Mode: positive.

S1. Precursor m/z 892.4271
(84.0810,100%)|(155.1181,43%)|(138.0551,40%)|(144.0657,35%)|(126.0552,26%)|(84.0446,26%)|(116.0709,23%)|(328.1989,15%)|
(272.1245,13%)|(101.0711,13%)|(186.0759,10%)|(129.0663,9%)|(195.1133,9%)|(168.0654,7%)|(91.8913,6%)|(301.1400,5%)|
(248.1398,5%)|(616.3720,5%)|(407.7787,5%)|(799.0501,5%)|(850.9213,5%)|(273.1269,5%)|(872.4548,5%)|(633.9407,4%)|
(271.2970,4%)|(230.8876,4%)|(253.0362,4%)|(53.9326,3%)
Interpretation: Low-mass fragments fit 168.0654 C8H10NO3+, 155.1181 C8H15N2O+, 144.0657 C6H10NO3+, 138.0551 C7H8NO2+, 129.0663 C5H9N2O2+, 126.0552 C6H8NO2+, 116.0709 C5H10NO2+, 101.0711 C4H9N2O+, 84.0810 C5H10N+, 84.0446 C4H6NO+. Often a marker: 84.0810 (lysine or pipecolate immonium), 84.0446 (glutamate or glutamine fragment); isomers are possible. Formula: undetermined. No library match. It comes off at 47 s.

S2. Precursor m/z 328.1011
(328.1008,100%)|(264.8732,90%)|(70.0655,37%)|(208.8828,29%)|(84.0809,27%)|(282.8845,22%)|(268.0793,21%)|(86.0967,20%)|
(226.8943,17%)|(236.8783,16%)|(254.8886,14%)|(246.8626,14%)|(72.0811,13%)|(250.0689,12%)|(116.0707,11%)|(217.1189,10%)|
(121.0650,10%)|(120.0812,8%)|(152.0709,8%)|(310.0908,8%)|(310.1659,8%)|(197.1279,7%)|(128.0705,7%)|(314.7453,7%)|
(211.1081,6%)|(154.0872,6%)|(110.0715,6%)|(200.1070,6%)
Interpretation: Precursor loses C2H4O2 to 268.0793. Low-mass fragments fit 152.0709 C8H10NO2+, 128.0705 C6H10NO2+, 121.0650 C8H9O+, 120.0812 C8H10N+, 116.0707 C5H10NO2+, 110.0715 C5H8N3+, 86.0967 C5H12N+, 84.0809 C5H10N+, 72.0811 C4H10N+, 70.0655 C4H8N+. Often a marker: 86.0967 (leucine or isoleucine immonium), 84.0809 (lysine or pipecolate immonium), 70.0655 (proline immonium); isomers are possible. Formula: undetermined. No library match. It comes off at 52 s.

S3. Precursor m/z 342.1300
(116.0708,100%) C5H10NO2+|(70.0655,24%) C4H8N+|(163.0755,11%) C10H11O2+|(181.0609,9%) C8H9N2O3+|(105.0336,8%) C7H5O+|(117.0741,5%)|(120.0809,5%) C8H10N+|(166.0864,5%) C9H12NO2+|
(84.0446,4%)|(199.0715,4%)|(227.0665,3%)|(88.0395,3%)
Interpretation: C14H20N3O7+; most likely C14H19N3O7 as [M+H]+. No structure assigned. Estimated probability 0.89. It comes off at 32 s.
Chance of each structure: O=C(O)CC(NC(=O)C1CCC(=O)N1)C(=O)N1CCCC1C(=O)O as [M+H]+ (in silico) (21%); Glu-Asp-Pro, NC(CCC(=O)O)C(=O)NC(CC(=O)O)C(=O)N1CCCC1C(=O)O as [M+H-H2O]+ (3%); something else (76%)

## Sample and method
Sample origin: Mus musculus
Acquired on: Q Exactive
Preparation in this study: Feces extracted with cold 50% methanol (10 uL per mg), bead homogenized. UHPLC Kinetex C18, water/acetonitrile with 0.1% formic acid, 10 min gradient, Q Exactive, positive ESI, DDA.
Method: C18 positive mode DDA Q Exactive
Material: feces
Study: Maternal Infant Mouse Antibiotics
Accession: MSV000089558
